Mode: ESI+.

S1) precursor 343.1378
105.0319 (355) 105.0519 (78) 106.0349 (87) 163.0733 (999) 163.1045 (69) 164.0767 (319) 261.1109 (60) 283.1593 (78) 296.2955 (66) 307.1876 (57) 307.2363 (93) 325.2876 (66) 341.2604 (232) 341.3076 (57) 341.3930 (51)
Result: Tentative composition C16H23O8+. This scan alone may not settle the call. (p = 0.74). Observed at 8.8 min.
Assigned peaks: 261.1109: C15H17O4+ | 163.0733: C10H11O2+ | 105.0319: C7H5O+

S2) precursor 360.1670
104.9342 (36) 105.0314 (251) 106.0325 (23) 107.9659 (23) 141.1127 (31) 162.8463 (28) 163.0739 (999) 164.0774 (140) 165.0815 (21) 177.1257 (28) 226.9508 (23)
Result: Tentative composition C16H26NO8+. This scan alone may not settle the call. (p = 0.73). Observed at 9.5 min.
Assigned peaks: 163.0739: C10H11O2+ | 105.0314: C7H5O+

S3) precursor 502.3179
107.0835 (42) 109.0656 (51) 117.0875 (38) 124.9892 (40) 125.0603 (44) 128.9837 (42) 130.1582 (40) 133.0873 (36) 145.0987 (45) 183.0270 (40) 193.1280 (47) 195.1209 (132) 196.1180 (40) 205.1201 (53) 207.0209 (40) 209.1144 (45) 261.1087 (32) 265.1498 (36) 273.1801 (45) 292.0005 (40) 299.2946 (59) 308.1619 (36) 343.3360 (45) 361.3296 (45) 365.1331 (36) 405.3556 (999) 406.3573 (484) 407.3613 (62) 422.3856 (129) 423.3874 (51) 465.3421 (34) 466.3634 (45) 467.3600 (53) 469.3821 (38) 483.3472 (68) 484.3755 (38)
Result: Tentative composition C27H45NNaO6+. Another ion of the same compound would help confirm this. Some main peaks are unassigned, so the spectrum may be mixed. Observed at 8.1 min.

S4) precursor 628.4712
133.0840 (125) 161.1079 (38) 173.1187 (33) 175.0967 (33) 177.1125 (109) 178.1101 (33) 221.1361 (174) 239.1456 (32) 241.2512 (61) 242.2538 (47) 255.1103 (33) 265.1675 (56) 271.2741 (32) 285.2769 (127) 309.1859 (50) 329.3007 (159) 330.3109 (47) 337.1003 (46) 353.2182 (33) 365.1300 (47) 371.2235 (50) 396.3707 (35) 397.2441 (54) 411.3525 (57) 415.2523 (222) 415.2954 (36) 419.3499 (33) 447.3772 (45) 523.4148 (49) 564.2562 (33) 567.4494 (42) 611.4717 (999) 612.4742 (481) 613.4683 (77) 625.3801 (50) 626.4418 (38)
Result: Tentative composition C34H66N3O5S+. (p = 0.50). Observed at 7.3 min.
Ranked candidates for C34H65N3O5S [M+H]+: 35% Squalamine, CC(C)C(CCC(C)C1CCC2C3C(O)CC4CC(NCCCNCCCCN)CCC4(C)C3CCC12C)OS(=O)(=O)O | 65% other
Assigned peaks: 567.4494: C33H63N2O3S+ | 415.2523: C22H39O5S+ | 411.3525: C24H47N2O3+ | 371.2235: C20H35O4S+ | 329.3007: C20H41O3+ | 285.2769: C18H37O2+ | 265.1675: C18H21N2+ | 241.2512: C16H33O+

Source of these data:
Sample origin: Homo sapiens
Acquired on: maXis
Study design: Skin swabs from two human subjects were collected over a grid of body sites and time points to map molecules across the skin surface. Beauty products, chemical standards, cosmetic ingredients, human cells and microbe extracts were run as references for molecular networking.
Material: skin swab
Dataset: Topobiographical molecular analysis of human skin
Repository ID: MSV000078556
